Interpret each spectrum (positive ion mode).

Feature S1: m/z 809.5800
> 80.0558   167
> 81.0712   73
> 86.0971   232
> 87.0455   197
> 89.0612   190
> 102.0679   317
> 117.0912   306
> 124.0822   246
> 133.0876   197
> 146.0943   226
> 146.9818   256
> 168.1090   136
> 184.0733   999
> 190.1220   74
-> Tentative composition C45H82N2O8P+. Likely class: Glycerophospholipids. Observed at 392 s.
Peak assignments: 81.0712: C6H9+ | 86.0971: C5H12N+ | 117.0912: C6H13O2+ | 184.0733: C5H15NO4P+

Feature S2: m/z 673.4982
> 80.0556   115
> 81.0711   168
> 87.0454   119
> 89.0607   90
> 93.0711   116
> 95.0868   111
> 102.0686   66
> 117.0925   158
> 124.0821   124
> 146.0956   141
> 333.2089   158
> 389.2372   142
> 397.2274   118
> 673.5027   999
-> Tentative composition C39H70NaO7+. A better scan would help confirm this. Observed at 394 s.

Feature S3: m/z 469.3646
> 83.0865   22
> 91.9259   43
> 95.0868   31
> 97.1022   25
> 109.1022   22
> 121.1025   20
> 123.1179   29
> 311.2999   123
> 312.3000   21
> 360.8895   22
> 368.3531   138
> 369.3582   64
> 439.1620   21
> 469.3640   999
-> By mass alone: 123.1179 C9H15+, 109.1022 C8H13+, 97.1022 C7H13+, 83.0865 C6H11+. Observed at 398 s.

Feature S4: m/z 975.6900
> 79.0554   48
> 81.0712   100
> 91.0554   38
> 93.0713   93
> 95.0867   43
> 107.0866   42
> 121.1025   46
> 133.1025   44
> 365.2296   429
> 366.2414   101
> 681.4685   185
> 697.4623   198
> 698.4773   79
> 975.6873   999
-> By mass alone: 107.0866 C8H11+. Observed at 398 s.

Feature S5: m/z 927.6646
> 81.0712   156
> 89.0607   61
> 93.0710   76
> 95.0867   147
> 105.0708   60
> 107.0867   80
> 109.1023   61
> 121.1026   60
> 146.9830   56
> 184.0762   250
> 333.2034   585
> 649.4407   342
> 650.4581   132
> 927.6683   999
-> By mass alone: 109.1023 C8H13+, 105.0708 C8H9+, 89.0607 C4H9O2+. Observed at 400 s.

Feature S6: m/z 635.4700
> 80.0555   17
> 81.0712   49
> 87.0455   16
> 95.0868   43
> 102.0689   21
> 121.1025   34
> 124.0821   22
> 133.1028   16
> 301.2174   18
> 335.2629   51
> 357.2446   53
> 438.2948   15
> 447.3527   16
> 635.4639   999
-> Not annotated. Observed at 403 s.

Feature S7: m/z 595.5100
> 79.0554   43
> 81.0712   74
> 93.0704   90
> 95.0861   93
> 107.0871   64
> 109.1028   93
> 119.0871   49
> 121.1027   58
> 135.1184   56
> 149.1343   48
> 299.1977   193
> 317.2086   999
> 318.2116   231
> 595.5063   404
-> By mass alone: 95.0861 C7H11+, 93.0704 C7H9+. Observed at 407 s.

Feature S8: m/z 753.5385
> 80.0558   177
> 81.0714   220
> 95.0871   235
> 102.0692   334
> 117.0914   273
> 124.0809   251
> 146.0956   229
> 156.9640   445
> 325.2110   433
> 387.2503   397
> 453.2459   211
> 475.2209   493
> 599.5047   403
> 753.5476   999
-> By mass alone: 117.0914 C6H13O2+. Observed at 409 s.

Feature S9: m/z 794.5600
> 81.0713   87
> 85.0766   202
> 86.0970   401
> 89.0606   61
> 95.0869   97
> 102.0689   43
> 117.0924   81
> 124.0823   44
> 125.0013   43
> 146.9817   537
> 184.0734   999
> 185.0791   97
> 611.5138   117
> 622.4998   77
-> By mass alone: 89.0606 C4H9O2+, 86.0970 C5H12N+, 85.0766 C4H9N2+. Observed at 424 s.

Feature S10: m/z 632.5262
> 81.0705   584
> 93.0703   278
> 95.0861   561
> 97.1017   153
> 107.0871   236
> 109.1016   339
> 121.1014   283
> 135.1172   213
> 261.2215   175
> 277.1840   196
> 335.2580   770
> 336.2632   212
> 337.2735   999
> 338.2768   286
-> Ion formula C39H70NO5+; adduct and structure open. Likely class: Glycerolipids. Observed at 431 s.
Peak assignments: 81.0705: C6H9+ | 93.0703: C7H9+ | 95.0861: C7H11+ | 97.1017: C7H13+ | 109.1016: C8H13+ | 121.1014: C9H13+ | 135.1172: C10H15+ | 261.2215: C18H29O+ | 277.1840: C20H23N+• | 335.2580: C21H35O3+

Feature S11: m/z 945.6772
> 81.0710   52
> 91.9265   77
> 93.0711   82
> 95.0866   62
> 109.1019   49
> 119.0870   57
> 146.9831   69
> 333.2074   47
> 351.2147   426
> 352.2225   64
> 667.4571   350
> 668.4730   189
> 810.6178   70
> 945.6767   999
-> By mass alone: 109.1019 C8H13+, 95.0866 C7H11+. Observed at 438 s.

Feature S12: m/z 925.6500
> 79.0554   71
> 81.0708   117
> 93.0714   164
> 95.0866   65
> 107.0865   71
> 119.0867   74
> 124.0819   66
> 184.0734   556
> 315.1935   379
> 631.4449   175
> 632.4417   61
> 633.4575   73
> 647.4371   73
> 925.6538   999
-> By mass alone: 119.0867 C9H11+, 107.0865 C8H11+, 81.0708 C6H9+. Observed at 441 s.

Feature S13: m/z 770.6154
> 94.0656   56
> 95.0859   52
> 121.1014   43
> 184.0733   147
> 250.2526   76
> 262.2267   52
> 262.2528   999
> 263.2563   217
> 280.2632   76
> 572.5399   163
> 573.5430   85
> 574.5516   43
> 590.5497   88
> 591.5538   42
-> Ion formula C44H84NO9+; adduct and structure open. Observed at 446 s.

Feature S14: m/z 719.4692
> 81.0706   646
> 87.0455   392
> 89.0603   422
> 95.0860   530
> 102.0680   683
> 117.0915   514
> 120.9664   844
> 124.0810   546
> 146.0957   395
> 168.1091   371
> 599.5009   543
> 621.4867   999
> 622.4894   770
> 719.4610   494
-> By mass alone: 117.0915 C6H13O2+, 95.0860 C7H11+, 89.0603 C4H9O2+, 81.0706 C6H9+. Possible markers: 89.0603 (polyethylene glycol unit). Observed at 449 s.

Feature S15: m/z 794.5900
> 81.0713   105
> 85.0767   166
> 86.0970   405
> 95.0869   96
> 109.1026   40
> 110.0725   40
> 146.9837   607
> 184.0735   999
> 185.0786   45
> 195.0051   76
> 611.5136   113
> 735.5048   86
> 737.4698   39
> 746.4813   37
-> A weak lead: PC O-34:1;O3, C42H84NO10P, [M+H]+. Observed at 459 s.
Peak assignments: 86.0970: C5H12N+ | 184.0735: C5H15NO4P+ | 195.0051: C5H8O6P+

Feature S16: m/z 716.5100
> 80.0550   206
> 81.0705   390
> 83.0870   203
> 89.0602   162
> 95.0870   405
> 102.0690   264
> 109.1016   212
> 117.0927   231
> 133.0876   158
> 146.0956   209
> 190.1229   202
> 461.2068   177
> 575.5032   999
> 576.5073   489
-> By mass alone: 109.1016 C8H13+, 89.0602 C4H9O2+, 81.0705 C6H9+. Possible markers: 89.0602 (polyethylene glycol unit). Observed at 459 s.

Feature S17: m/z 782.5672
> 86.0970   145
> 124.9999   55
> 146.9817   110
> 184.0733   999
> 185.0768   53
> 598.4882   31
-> Tentative composition C42H82NNaO8P+. Likely class: Glycerophospholipids. Observed at 465 s.
Peak assignments: 86.0970: C5H12N+ | 146.9817: C2H5NaO4P+

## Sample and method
Organism: Zea mays
Acquired on: Q-Exactive
Method: Q-Exactive LC-MS/MS
Health: healthy
Project: 3D-Maize I
Keywords: Maize, Metabolomics, LC-MS/MS
MassIVE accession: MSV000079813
